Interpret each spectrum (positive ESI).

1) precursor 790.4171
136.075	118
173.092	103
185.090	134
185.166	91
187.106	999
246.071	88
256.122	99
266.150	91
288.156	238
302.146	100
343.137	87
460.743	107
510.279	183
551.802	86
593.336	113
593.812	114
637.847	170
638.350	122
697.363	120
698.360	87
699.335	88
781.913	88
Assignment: By mass alone: 173.092 C7H13N2O3+. No confident formula. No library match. Retention time: 3.4 min.

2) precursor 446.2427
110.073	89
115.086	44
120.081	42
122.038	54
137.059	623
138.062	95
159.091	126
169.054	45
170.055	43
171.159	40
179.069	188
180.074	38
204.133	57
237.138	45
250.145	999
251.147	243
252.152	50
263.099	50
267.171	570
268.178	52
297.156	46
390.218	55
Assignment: By mass alone: 159.091 C10H11N2+. Ranked ion formulas (unconfirmed): C19H36N5O5S+ (97% of fragment height). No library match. Retention time: 3.7 min.

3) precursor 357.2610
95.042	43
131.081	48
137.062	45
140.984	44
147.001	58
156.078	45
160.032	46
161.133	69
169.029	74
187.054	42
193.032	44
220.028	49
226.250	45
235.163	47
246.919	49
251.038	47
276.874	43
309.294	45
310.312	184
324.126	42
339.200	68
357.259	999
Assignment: By mass alone: 161.133 C12H17+, 131.081 C5H11N2O2+. No confident formula. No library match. Retention time: 6.5 min.

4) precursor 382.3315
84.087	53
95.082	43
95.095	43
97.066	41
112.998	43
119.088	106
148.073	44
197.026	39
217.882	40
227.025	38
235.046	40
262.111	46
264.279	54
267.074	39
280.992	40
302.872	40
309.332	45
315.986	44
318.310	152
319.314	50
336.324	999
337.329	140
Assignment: Tentative composition C23H44NO3+. Retention time: 6.8 min.

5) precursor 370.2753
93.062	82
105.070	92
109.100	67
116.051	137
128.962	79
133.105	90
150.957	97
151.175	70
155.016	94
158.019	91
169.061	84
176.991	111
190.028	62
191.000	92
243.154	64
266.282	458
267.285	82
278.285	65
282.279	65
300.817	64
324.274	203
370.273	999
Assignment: By mass alone: 105.070 C8H9+. No confident formula. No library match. Retention time: 7.5 min.

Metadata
Source: Mus musculus
Acquired on: impact
Method: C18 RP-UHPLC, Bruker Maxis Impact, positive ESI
Extract: methanol-water (1:1)
Material: caecum tissue
Health: healthy
Title: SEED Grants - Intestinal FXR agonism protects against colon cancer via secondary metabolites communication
